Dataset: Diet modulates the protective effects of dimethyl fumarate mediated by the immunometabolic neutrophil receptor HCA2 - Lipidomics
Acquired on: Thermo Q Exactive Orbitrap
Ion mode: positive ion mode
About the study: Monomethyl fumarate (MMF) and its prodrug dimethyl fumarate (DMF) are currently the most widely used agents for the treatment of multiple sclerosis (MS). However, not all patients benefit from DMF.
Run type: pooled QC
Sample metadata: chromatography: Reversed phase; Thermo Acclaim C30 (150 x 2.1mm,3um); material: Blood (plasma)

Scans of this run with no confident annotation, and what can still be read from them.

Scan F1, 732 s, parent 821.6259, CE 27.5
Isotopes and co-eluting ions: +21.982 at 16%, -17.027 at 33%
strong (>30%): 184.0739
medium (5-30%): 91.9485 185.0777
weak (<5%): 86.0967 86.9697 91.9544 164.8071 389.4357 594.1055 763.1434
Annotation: Likely the lipid PC O-40:6 (C48H86NO7P, [M+H]+). The selected precursor is its M+1 isotope peak. Confidence 0.78.

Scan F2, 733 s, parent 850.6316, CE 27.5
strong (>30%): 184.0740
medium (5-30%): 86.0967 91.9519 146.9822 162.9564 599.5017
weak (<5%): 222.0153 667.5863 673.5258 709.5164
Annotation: Ion formula probably C49H89NO8P+. The spectrum may be mixed.
Annotated peaks: 86.0967 C5H12N+ | 184.0740 C5H15NO4P+

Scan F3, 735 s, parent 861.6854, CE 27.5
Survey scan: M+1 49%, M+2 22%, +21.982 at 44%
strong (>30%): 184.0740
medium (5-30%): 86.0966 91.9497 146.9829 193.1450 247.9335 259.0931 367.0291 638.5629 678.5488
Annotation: Likely the lipid SM 46:6;O2 (C51H93N2O6P, [M+H]+). Confidence 0.77.
Annotated peaks: 86.0966 C5H12N+ | 184.0740 C5H15NO4P+ | 638.5629 C39H77NO3P+ | 678.5488 C40H75N2O4P+•

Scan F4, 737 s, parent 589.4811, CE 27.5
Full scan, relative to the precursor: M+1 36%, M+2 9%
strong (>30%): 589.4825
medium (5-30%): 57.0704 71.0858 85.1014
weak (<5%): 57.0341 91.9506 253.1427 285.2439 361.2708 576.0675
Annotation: Candidate ion formulas, none certain: C37H65O5+, score 0.67; C35H66NaO5+, score 0.20. Under C37H65O5+: fragments: 285.2439 C17H33O3+, 253.1427 C14H21O4+, 85.1014 C6H13+, 71.0858 C5H11+, 57.0704 C4H9+, 57.0341 C3H5O+. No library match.

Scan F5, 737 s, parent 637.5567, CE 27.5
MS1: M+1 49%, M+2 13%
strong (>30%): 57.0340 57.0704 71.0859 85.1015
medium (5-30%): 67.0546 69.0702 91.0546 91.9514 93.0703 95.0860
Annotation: Candidate ion formulas, none certain: C43H73O3+, score 0.60. Top candidate: [M+H]+ of C43H72O3. Under C43H73O3+: assigned ions: 95.0860 C7H11+, 93.0703 C7H9+, 91.0546 C7H7+, 85.1015 C6H13+, 71.0859 C5H11+, 69.0702 C5H9+, 67.0546 C5H7+, 57.0704 C4H9+, 57.0340 C3H5O+. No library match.

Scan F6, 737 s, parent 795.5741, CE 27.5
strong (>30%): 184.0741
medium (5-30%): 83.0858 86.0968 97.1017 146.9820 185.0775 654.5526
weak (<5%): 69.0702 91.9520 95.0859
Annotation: Ion formula probably C45H81NO8P+. Likely class: Glycerophospholipids. The selected precursor is its M+1 isotope peak. Confidence 0.88. The spectrum may be mixed.

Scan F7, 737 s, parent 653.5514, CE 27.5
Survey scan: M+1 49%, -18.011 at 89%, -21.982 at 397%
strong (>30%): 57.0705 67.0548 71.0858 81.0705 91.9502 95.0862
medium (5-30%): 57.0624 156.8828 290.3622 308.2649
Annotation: Small ions: 95.0862 C7H11+, 81.0705 C6H9+, 71.0858 C5H11+, 67.0548 C5H7+, 57.0705 C4H9+. Formula: undetermined. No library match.

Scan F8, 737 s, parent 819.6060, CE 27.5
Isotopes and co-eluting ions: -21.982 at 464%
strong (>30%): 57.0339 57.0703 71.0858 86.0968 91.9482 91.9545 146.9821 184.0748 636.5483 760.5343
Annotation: Ion formula probably C47H84N2O7P+. This ion alone may not settle the call. Confidence 0.57.
Annotated peaks: 57.0339 C3H5O+ | 57.0703 C4H9+ | 71.0858 C5H11+ | 86.0968 C5H12N+ | 184.0748 C5H15NO4P+ | 760.5343 C44H75NO7P+ (C3H9N lost)
